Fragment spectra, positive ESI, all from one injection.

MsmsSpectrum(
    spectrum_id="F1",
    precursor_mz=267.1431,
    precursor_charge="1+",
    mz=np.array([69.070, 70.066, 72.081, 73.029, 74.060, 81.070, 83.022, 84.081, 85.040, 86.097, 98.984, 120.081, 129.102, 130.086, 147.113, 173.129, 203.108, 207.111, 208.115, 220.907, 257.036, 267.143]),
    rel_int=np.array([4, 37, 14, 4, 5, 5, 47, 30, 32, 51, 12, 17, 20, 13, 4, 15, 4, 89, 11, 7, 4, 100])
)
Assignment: Low-mass fragments fit 86.097 C5H12N+, 85.040 C3H5N2O+, 84.081 C5H10N+, 81.070 C6H9+, 74.060 C3H8NO+, 73.029 C3H5O2+, 72.081 C4H10N+, 70.066 C4H8N+. RT 1.8 min.

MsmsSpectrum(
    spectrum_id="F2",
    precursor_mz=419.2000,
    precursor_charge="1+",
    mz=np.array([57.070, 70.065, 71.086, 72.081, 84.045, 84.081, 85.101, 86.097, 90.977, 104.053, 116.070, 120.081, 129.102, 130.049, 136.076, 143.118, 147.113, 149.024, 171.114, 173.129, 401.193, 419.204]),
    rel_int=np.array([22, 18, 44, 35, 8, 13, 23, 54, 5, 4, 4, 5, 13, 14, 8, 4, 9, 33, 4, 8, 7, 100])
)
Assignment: Formula candidates: C22H31N2O4S+, score 0.62; C18H31N2O9+, score 0.17. Top candidate: [M+H]+ of C22H30N2O4S. If C22H31N2O4S+: fragments: 401.193 C22H29N2O3S+, 173.129 C8H17N2O2+, 171.114 C8H15N2O2+, 149.024 C8H5O3+, 147.113 C6H15N2O2+, 143.118 C7H15N2O+, 136.076 C8H10NO+, 130.049 C5H8NO3+, 129.102 C6H13N2O+, 120.081 C8H10N+, 116.070 C5H10NO2+, 104.053 C4H10NS+, 86.097 C5H12N+, 85.101 C6H13+, 84.081 C5H10N+, 84.045 C4H6NO+, 72.081 C4H10N+, 71.086 C5H11+, 70.065 C4H8N+, 57.070 C4H9+. RT 1.9 min.

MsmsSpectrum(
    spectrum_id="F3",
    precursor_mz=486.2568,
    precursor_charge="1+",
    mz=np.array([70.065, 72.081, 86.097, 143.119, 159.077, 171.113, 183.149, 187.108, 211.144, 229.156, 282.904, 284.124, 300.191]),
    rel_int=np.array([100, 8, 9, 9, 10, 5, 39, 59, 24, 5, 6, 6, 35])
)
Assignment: Ion C21H36N5O8+, likely [M+H]+ of C21H35N5O8; structure open. This scan alone may not settle the call. RT 1.5 min.
Peaks: m/z 300.191 C14H26N3O4+ (C7H10N2O4 lost); m/z 284.124 C12H18N3O5+; m/z 229.156 C11H21N2O3+; m/z 211.144 C11H19N2O2+; m/z 187.108 C8H15N2O3+; m/z 183.149 C10H19N2O+; m/z 171.113 C8H15N2O2+; m/z 159.077 C6H11N2O3+; m/z 143.119 C7H15N2O+; m/z 86.097 C5H12N+; m/z 72.081 C4H10N+; m/z 70.065 C4H8N+

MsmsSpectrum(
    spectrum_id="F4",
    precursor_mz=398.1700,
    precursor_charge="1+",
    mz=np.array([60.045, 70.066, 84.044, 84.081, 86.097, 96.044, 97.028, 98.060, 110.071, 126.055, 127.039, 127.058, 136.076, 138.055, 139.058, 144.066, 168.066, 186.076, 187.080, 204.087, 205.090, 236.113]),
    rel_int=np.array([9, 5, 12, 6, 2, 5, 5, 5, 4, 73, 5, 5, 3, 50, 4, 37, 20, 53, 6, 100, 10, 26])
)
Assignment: Low-mass fragments fit 144.066 C6H10NO3+, 84.081 C5H10N+, 84.044 C4H6NO+, 60.045 C2H6NO+. RT 0.4 min.

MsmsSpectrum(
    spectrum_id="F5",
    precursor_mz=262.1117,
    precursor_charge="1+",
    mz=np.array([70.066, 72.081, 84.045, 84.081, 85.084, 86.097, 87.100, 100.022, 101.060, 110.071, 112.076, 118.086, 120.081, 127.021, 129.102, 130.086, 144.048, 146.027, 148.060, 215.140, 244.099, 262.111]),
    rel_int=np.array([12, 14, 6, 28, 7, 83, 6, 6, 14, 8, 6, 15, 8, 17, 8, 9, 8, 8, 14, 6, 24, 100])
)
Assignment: Ion formula probably C11H20NO4S+. This scan alone may not settle the call. RT 0.4 min.
Peaks: m/z 262.111 C11H20NO4S+ (precursor); m/z 244.099 C11H18NO3S+ (H2O lost); m/z 148.060 C5H10NO4+ (C6H10S lost); m/z 146.027 C5H8NO2S+ (C6H12O2 lost); m/z 144.048 C6H10NOS+ (C5H10O3 lost); m/z 130.086 C6H12NO2+ (C5H8O2S lost); m/z 127.021 C6H7OS+ (C5H13NO3 lost); m/z 120.081 C8H10N+ (C3H10O4S lost); m/z 118.086 C5H12NO2+ (C6H8O2S lost); m/z 112.076 C6H10NO+ (C5H10O3S lost); m/z 101.060 C5H9O2+ (C6H11NO2S lost); m/z 100.022 C4H6NS+ (C7H14O4 lost); m/z 86.097 C5H12N+ (C6H8O4S lost); m/z 84.081 C5H10N+ (C6H10O4S lost); m/z 84.045 C4H6NO+ (C7H14O3S lost); m/z 72.081 C4H10N+ (C7H10O4S lost); m/z 70.066 C4H8N+ (C7H12O4S lost)

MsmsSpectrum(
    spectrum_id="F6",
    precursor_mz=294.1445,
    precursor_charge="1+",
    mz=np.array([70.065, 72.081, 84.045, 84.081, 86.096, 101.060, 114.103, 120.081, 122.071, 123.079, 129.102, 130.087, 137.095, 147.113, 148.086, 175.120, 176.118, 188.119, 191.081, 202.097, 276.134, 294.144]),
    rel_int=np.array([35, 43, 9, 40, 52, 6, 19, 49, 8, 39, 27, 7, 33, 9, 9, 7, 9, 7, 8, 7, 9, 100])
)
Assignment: Formula candidates: C14H20N3O4+, score 0.89. Top candidate: [M+H]+ of C14H19N3O4. If C14H20N3O4+: fragment formulas: 276.134 C14H18N3O3+, 202.097 C11H12N3O+, 191.081 C10H11N2O2+, 188.119 C11H14N3+, 176.118 C10H14N3+, 148.086 C8H10N3+, 147.113 C6H15N2O2+, 130.087 C6H12NO2+, 129.102 C6H13N2O+, 122.071 C6H8N3+, 120.081 C8H10N+, 114.103 C5H12N3+, 101.060 C5H9O2+, 86.096 C5H12N+, 84.081 C5H10N+, 84.045 C4H6NO+, 72.081 C4H10N+, 70.065 C4H8N+. Losses from the precursor: H2O to 276.134, C6H10O4 to 148.086. RT 0.7 min.

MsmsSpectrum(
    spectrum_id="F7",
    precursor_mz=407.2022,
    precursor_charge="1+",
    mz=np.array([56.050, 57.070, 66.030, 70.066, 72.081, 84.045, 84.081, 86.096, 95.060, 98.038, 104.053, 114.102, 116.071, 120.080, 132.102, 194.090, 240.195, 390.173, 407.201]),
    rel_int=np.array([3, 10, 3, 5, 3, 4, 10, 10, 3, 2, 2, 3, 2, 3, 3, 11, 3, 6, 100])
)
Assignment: Formula candidates: C16H28N6NaO5+, score 0.20. Low-mass fragments fit 120.080 C8H10N+, 116.071 C5H10NO2+, 95.060 C5H7N2+, 86.096 C5H12N+, 84.081 C5H10N+, 84.045 C4H6NO+, 72.081 C4H10N+, 70.066 C4H8N+, 57.070 C4H9+, 56.050 C3H6N+. RT 0.5 min.

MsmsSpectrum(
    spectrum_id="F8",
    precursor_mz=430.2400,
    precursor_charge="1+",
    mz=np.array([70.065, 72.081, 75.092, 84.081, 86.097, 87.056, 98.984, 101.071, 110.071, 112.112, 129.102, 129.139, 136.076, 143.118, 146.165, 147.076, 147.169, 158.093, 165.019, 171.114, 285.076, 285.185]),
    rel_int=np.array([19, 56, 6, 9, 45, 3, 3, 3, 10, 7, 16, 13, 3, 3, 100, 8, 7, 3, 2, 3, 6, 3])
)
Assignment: Low-mass fragments fit 146.165 C7H20N3+, 129.139 C7H17N2+, 112.112 C7H14N+, 86.097 C5H12N+, 84.081 C5H10N+, 75.092 C3H11N2+, 72.081 C4H10N+, 70.065 C4H8N+. RT 1.8 min.

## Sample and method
Species: Rattus norvegicus
Instrument: Q Exactive
Material: feces
Dataset: ONR RatStudy
Keywords: Sleep Deprivation
Repository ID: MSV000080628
